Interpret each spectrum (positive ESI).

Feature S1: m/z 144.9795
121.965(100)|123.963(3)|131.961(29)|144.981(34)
Reads as inorganic or metal-containing ion. A better scan would help confirm this. Elutes at 10.2 min.

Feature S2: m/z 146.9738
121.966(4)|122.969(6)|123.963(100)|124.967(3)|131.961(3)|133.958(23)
Reads as inorganic or metal-containing ion. Elutes at 10.3 min.

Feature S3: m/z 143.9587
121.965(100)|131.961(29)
Reads as inorganic or metal-containing ion. Elutes at 9.5 min.

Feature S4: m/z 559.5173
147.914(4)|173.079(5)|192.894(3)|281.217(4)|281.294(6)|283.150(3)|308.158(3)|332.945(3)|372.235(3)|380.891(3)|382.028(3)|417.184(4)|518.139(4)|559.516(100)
Ion formula C34H68N2NaO2+; adduct and structure open. This ion alone may not settle the call. Elutes at 10.3 min.

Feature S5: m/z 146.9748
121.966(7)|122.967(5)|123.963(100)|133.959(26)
Reads as inorganic or metal-containing ion. Elutes at 9.6 min.

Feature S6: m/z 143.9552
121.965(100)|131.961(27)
Reads as inorganic or metal-containing ion. Elutes at 9.6 min.

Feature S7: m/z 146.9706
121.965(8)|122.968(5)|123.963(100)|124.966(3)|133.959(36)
Reads as inorganic or metal-containing ion. Elutes at 9.9 min.

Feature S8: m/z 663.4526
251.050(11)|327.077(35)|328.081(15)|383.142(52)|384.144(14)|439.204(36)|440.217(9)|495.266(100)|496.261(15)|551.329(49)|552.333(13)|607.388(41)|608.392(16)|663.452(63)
Tentatively Tris(2,4-di-tert-butylphenyl)phosphate, CC(C)(C)c1ccc(OP(=O)(Oc2ccc(C(C)(C)C)cc2C(C)(C)C)Oc2ccc(C(C)(C)C)cc2C(C)(C)C)c(C(C)(C)C)c1 or a related isomer (C42H63O4P, [M+H]+). Elutes at 10.0 min.

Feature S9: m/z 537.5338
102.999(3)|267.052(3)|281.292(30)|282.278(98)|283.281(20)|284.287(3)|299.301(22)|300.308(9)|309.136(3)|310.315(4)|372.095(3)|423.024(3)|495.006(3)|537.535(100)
Tentatively N-[2-(hexadecanoylamino)ethyl]hexadecanamide, CCCCCCCCCCCCCCCC(=O)NCCNC(=O)CCCCCCCCCCCCCCC or a related isomer (C34H68N2O2, [M+H]+). A better scan would help confirm this. Elutes at 10.4 min.
Peak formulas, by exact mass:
- m/z 282.278 C18H36NO+
- m/z 537.535 precursor
Candidates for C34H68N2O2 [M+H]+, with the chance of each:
- N-[2-(hexadecanoylamino)ethyl]hexadecanamide, CCCCCCCCCCCCCCCC(=O)NCCNC(=O)CCCCCCCCCCCCCCC: 0.70
- not listed: 0.30

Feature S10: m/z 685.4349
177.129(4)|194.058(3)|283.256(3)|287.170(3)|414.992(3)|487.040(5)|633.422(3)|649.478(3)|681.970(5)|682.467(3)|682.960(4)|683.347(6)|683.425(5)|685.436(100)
Ion formula C42H63NaO4P+; adduct and structure open. This ion alone may not settle the call. Elutes at 10.0 min.

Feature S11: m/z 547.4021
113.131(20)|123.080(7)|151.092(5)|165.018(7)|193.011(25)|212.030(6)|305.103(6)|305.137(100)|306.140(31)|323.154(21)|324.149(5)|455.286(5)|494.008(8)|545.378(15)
Ion C33H55O6+, likely [M+H]+ of C33H54O6; structure open. Class: Benzene and substituted derivatives. A better scan would help confirm this. Elutes at 9.6 min.
Peak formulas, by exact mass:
- m/z 113.131 C8H17+
- m/z 123.080 C8H11O+
- m/z 165.018 C8H5O4+
- m/z 305.137 C17H21O5+
Candidates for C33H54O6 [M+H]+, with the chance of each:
- trioctyl benzene-1,2,4-tricarboxylate, CCCCCCCCOC(=O)c1ccc(C(=O)OCCCCCCCC)c(C(=O)OCCCCCCCC)c1: 0.30
- Tris(2-ethylhexyl)trimellitate, CCCCC(CC)COC(=O)c1ccc(C(=O)OCC(CC)CCCC)c(C(=O)OCC(CC)CCCC)c1: 0.22
- not listed: 0.48

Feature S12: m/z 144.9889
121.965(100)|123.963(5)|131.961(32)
Reads as inorganic or metal-containing ion. Elutes at 10.1 min.

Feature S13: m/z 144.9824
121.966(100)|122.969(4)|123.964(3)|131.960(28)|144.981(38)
Reads as inorganic or metal-containing ion. Elutes at 10.2 min.

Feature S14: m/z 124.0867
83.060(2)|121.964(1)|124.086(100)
Ion formula C6H10N3+; adduct and structure open. A better scan would help confirm this. Elutes at 9.2 min.
Peak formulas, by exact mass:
- m/z 83.060 C4H7N2+ (C2H3N lost)
- m/z 124.086 precursor

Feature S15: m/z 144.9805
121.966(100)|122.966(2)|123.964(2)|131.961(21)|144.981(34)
Reads as inorganic or metal-containing ion. Elutes at 9.4 min.

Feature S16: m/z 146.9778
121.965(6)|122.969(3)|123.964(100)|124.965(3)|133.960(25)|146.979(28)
Reads as inorganic or metal-containing ion. Elutes at 10.5 min.

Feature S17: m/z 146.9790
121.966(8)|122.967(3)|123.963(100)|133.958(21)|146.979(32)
Reads as inorganic or metal-containing ion. Elutes at 9.7 min.

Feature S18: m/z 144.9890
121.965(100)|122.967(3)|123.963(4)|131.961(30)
Reads as inorganic or metal-containing ion. Elutes at 10.5 min.

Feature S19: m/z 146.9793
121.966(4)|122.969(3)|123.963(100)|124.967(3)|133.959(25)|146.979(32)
Reads as inorganic or metal-containing ion. Elutes at 10.3 min.

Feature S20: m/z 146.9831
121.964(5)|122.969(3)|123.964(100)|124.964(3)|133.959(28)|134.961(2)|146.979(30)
Reads as inorganic or metal-containing ion. Elutes at 10.5 min.

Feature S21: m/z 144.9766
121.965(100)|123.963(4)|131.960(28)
Reads as inorganic or metal-containing ion. Elutes at 9.2 min.

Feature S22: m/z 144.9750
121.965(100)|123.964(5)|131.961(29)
Reads as inorganic or metal-containing ion. A better scan would help confirm this. Elutes at 10.3 min.

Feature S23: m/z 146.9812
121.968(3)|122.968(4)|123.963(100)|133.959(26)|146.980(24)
Reads as inorganic or metal-containing ion. Elutes at 9.6 min.

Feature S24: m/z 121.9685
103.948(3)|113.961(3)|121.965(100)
Reads as inorganic or metal-containing ion. A better scan would help confirm this. Elutes at 10.3 min.
